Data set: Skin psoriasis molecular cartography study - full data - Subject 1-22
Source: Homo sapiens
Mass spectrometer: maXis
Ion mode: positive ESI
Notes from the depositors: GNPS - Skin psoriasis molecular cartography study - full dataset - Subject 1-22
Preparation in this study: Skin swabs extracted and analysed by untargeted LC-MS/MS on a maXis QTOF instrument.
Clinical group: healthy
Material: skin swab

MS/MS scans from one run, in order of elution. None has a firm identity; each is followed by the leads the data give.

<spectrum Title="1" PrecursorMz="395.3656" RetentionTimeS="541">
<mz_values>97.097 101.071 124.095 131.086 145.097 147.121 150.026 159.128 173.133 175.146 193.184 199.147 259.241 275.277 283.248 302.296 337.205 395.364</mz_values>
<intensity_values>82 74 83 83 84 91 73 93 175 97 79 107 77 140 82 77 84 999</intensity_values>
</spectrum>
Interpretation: Tentative composition C27H48Na+. This scan alone may not settle the call.

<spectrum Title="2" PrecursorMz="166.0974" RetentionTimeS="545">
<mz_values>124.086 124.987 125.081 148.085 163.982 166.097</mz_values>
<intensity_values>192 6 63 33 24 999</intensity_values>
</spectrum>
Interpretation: Tentative composition C8H12N3O+. This scan alone may not settle the call. Estimated probability 0.53.
Structure candidates for C8H11N3O [M+H]+, most likely first: N-(4,6-dimethylpyrimidin-2-yl)acetamide, CC(=O)Nc1nc(C)cc(C)n1, p=16% | other, p=84%
Peaks: 124.086 C6H10N3+ (loss of C2H2O) | 166.097 C8H12N3O+ (precursor)

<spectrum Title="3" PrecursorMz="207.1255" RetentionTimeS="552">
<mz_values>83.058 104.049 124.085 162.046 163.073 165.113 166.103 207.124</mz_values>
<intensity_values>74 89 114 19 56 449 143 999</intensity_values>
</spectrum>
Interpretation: Ion C10H15N4O+, likely [M+H]+ of C10H14N4O; structure open. This scan alone may not settle the call. Estimated probability 0.76.
Peaks: 104.049 C7H6N+ | 163.073 C8H9N3O+• | 165.113 C8H13N4+ (loss of C2H2O) | 207.124 C10H15N4O+ (precursor)

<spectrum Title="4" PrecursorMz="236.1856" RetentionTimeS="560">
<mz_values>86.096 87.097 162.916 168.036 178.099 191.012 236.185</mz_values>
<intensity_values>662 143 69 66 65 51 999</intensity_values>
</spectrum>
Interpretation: Ion C14H23N2O+, likely [M+H]+ of C14H22N2O; structure open. The selected precursor is its M+1 isotope peak. Estimated probability 0.83.

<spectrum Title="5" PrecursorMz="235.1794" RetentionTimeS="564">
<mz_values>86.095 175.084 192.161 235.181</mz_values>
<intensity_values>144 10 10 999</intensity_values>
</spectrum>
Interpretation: Ion C14H23N2O+, likely [M+H]+ of C14H22N2O; structure open. Estimated probability 0.76.
Peaks: 86.095 C5H12N+ | 235.181 C14H23N2O+ (precursor)

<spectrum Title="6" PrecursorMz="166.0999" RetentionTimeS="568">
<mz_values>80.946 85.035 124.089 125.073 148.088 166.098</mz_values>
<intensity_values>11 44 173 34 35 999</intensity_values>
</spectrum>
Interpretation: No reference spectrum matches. Formula: undetermined. Precursor loses H2O to 148.088, C2H2O to 124.089.

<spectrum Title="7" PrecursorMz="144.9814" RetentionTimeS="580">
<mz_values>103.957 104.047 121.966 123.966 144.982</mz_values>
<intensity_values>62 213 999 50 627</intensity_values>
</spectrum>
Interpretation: Ion C2H7ClO3P+, likely [M+H]+ of C2H6ClO3P; structure open. Some main peaks are unassigned, so the spectrum may be mixed.

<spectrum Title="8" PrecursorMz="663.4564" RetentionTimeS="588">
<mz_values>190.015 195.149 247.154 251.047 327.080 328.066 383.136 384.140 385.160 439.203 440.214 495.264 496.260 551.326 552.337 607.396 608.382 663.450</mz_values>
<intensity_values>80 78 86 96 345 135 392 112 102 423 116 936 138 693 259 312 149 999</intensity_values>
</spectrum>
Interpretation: [M+H]+ of C42H63O4P, probably Tris(2,4-di-tert-butylphenyl)phosphate, CC(C)(C)c1ccc(OP(=O)(Oc2ccc(C(C)(C)C)cc2C(C)(C)C)Oc2ccc(C(C)(C)C)cc2C(C)(C)C)c(C(C)(C)C)c1. Likely class: Organic phosphoric acids and derivatives. Estimated probability 0.79.
Structure candidates for C42H63O4P [M+H]+, most likely first: Tris(2,4-di-tert-butylphenyl)phosphate, CC(C)(C)c1ccc(OP(=O)(Oc2ccc(C(C)(C)C)cc2C(C)(C)C)Oc2ccc(C(C)(C)C)cc2C(C)(C)C)c(C(C)(C)C)c1, p=79% | other, p=21%
Peaks: 251.047 C12H12O4P+ | 439.203 C26H32O4P+ | 440.214 C26H33O4P+• | 495.264 C30H40O4P+ | 551.326 C34H48O4P+ | 552.337 C34H49O4P+• | 663.450 C42H64O4P+ (precursor)

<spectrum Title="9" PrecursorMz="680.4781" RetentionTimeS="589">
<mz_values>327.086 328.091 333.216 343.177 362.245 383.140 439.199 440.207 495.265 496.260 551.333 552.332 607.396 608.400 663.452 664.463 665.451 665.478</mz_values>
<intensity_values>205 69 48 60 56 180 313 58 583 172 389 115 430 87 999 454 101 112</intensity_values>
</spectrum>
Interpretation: [M+NH4]+ of C42H63O4P, probably Tris(2,4-di-tert-butylphenyl)phosphate, CC(C)(C)c1ccc(OP(=O)(Oc2ccc(C(C)(C)C)cc2C(C)(C)C)Oc2ccc(C(C)(C)C)cc2C(C)(C)C)c(C(C)(C)C)c1. Likely class: Organic phosphoric acids and derivatives. Estimated probability 0.75.
Structure candidates for C42H63O4P [M+NH4]+, most likely first: Tris(2,4-di-tert-butylphenyl)phosphate, CC(C)(C)c1ccc(OP(=O)(Oc2ccc(C(C)(C)C)cc2C(C)(C)C)Oc2ccc(C(C)(C)C)cc2C(C)(C)C)c(C(C)(C)C)c1, p=75% | other, p=25%
Peaks: 383.140 C22H24O4P+ | 495.265 C30H40O4P+ | 496.260 C29H39NO4P+ | 552.332 C34H49O4P+• | 663.452 C42H64O4P+ (loss of NH3) | 664.463 C42H65O4P+• | 665.451 C41H64NO4P+•

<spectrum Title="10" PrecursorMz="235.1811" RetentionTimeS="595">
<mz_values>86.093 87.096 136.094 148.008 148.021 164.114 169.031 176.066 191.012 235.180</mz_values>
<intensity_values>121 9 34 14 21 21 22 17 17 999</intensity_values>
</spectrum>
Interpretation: Tentative composition C14H23N2O+.
